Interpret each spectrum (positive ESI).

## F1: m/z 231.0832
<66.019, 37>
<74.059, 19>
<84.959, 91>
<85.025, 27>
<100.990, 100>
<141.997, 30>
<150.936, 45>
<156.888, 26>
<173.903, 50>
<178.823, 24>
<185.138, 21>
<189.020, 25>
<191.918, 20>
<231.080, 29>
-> Neutral losses: C6H10O4 to 85.025. Formula: undetermined. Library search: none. Observed at 5.4 min.

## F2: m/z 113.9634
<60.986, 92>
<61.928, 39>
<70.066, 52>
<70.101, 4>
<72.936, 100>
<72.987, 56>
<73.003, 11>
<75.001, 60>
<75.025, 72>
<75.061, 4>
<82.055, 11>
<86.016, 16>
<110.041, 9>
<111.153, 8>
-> Reads as inorganic or metal-containing ion. Estimated probability 0.80. Observed at 5.1 min.

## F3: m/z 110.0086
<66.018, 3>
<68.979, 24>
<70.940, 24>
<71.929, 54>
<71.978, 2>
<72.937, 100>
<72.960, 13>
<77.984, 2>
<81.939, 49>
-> Reads as inorganic or metal-containing ion. Estimated probability 0.80. Observed at 5.3 min.

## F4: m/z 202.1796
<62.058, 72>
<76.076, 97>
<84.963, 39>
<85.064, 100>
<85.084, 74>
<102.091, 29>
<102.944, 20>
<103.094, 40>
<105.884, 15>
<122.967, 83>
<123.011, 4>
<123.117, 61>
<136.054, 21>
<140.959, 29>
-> Tentatively 4-Hydroxy-1-(2-hydroxyethyl)-2,2,6,6-tetramethylpiperidine, CC1(C)CC(O)CC(C)(C)N1CCO (C11H23NO2, [M+H]+). Some main peaks are unassigned, so the spectrum may be mixed. Observed at 5.3 min.

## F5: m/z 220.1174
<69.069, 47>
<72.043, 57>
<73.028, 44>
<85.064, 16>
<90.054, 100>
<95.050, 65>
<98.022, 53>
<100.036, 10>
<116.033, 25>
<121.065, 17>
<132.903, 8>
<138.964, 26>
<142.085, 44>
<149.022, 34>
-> Composition C9H18NO5+; not identified further. Observed at 5.0 min.

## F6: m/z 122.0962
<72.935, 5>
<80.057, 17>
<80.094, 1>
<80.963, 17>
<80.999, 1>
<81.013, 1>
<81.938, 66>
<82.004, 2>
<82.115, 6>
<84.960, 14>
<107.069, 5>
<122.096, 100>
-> Reads as inorganic or metal-containing ion. Estimated probability 0.80. Observed at 4.9 min.

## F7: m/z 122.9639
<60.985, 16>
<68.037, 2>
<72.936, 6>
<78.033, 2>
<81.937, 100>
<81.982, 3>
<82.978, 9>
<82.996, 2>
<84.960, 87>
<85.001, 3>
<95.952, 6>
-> Reads as inorganic or metal-containing ion. Estimated probability 0.80. Observed at 5.4 min.

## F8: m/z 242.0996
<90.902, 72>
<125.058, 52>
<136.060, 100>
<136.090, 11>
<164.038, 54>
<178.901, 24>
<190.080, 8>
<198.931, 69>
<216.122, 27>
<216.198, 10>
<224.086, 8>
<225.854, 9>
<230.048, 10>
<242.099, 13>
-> Composition C9H17NNaO5+; not identified further. This ion alone may not settle the call. Some main peaks are unassigned, so the spectrum may be mixed. Observed at 5.0 min.

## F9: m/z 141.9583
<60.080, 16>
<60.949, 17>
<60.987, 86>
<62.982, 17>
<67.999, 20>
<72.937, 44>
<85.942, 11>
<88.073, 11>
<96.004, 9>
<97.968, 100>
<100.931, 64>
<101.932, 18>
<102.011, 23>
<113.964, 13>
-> Reads as inorganic or metal-containing ion. Estimated probability 0.80. Observed at 5.1 min.

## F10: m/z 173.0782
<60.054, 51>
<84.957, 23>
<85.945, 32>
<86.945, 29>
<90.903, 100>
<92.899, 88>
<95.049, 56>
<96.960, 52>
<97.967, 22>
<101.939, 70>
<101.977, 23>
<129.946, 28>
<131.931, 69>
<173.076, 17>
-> Reads as inorganic or metal-containing ion. Estimated probability 0.80. Observed at 4.9 min.

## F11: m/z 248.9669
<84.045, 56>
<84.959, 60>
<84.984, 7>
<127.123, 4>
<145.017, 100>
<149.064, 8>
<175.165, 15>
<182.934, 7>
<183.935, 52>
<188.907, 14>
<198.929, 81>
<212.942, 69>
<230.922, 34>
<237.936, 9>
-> Reads as inorganic or metal-containing ion. Estimated probability 0.65. Observed at 5.2 min.

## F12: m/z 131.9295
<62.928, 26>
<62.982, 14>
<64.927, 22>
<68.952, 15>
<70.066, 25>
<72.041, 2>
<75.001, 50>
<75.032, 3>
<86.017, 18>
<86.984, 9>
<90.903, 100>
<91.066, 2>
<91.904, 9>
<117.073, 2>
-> Reads as inorganic or metal-containing ion. A better scan would help confirm this. Estimated probability 0.76. Observed at 5.0 min.

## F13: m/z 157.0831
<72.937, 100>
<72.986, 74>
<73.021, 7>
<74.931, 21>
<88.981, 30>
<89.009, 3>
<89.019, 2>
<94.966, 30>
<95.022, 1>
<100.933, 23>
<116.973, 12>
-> Reads as inorganic or metal-containing ion. A better scan would help confirm this. Estimated probability 0.77. Observed at 4.9 min.

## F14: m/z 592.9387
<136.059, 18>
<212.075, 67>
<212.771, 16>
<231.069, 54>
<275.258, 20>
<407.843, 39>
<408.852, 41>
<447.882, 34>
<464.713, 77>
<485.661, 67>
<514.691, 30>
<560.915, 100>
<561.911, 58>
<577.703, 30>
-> Reads as inorganic or metal-containing ion. Estimated probability 0.65. Observed at 4.9 min.

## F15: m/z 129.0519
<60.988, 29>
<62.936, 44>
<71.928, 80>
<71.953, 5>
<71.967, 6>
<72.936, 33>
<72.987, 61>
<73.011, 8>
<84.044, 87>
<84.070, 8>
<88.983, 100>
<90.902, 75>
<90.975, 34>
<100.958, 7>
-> Reads as inorganic or metal-containing ion. A better scan would help confirm this. Estimated probability 0.78. Observed at 5.4 min.

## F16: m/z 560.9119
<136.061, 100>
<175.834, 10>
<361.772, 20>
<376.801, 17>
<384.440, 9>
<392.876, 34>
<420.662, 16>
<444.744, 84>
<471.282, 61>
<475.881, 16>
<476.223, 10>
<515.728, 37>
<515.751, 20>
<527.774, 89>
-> Reads as inorganic or metal-containing ion. Estimated probability 0.65. Observed at 5.1 min.

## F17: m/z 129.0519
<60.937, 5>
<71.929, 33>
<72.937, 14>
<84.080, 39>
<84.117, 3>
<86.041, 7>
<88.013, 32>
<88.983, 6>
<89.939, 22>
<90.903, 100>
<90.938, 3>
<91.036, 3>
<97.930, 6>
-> Reads as inorganic or metal-containing ion. A better scan would help confirm this. Estimated probability 0.78. Observed at 4.9 min.

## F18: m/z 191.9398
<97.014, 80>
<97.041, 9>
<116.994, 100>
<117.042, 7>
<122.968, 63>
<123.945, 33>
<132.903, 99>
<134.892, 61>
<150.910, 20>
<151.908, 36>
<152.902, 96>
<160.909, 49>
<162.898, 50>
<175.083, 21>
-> Reads as inorganic or metal-containing ion. Estimated probability 0.65. Observed at 4.9 min.

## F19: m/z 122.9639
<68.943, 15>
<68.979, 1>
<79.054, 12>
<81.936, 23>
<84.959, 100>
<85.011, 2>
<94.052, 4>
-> Reads as inorganic or metal-containing ion. Estimated probability 0.80. Observed at 4.9 min.

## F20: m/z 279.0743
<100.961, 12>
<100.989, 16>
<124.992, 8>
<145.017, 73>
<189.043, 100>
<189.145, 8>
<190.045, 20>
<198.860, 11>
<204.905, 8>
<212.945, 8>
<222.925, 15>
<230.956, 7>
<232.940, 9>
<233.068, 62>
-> Reads as metal adduct ion. Estimated probability 0.82. Observed at 5.3 min.

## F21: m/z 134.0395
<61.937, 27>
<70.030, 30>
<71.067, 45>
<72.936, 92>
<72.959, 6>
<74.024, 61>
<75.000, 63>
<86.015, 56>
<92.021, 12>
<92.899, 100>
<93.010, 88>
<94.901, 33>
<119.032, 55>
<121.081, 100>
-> Small ions: 70.030 C3H4NO+. Formula: undetermined. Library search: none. Observed at 5.1 min.

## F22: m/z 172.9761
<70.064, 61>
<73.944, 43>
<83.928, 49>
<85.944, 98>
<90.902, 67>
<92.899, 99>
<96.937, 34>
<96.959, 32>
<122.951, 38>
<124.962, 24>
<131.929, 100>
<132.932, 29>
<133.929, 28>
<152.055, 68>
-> Reads as inorganic or metal-containing ion. Estimated probability 0.65. Observed at 5.4 min.

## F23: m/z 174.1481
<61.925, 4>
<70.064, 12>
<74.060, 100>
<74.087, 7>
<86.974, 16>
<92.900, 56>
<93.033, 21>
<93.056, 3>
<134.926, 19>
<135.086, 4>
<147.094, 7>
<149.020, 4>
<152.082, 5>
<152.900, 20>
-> Likely formula C9H19NO2 ([M+H]+, ion C9H20NO2+). Observed at 5.2 min.

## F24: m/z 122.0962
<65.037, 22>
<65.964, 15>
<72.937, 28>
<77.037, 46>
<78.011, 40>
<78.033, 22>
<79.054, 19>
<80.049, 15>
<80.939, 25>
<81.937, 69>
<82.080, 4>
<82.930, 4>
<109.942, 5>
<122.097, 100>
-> Likely formula C8H11N ([M+H]+, ion C8H12N+). Observed at 5.4 min.

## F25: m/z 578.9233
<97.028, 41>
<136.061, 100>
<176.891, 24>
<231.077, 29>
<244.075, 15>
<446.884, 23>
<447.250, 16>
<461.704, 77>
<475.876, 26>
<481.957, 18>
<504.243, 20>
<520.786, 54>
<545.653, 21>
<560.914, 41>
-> Neutral losses: H2O to 560.914. Small ions: 97.028 C5H5O2+. Formula: undetermined. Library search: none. Observed at 5.0 min.

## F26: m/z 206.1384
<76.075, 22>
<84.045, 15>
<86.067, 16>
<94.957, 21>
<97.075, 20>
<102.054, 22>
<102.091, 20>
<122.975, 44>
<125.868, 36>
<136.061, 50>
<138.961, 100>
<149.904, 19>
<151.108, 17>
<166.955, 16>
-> Best ion formula, uncertain: C9H20NO4+. Some main peaks are unassigned, so the spectrum may be mixed. Observed at 5.3 min.

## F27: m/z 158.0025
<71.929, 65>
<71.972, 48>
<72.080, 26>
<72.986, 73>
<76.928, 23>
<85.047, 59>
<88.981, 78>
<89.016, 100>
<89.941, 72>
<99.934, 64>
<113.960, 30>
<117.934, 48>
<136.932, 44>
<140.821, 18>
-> Reads as inorganic or metal-containing ion. Estimated probability 0.65. Observed at 5.2 min.

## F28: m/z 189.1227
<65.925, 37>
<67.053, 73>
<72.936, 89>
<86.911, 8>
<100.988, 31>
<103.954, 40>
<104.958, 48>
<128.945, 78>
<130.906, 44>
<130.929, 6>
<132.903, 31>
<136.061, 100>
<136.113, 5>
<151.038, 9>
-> Best ion formula, uncertain: C8H17N2O3+. A better scan would help confirm this. Some main peaks are unassigned, so the spectrum may be mixed. Observed at 4.9 min.

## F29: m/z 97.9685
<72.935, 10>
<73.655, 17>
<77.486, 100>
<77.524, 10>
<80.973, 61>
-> Reads as inorganic or metal-containing ion. A better scan would help confirm this. Estimated probability 0.78. Observed at 5.1 min.

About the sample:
Sample origin: Homo sapiens
MS platform: 6540 Q-TOF LC/MS
Preparation in this study: Intracellular metabolites extracted with cold acetonitrile/water and methanol:ACN:water; HSS T3 C18 reversed-phase UPLC, Agilent 6540 Q-TOF, positive mode, data-dependent MS/MS.
This injection: material: MAIT cells (CD161+ TCR Va7.2+), intracellular extract; treatment: IL-12/IL-18 cytokines; time: 16 h
Dataset: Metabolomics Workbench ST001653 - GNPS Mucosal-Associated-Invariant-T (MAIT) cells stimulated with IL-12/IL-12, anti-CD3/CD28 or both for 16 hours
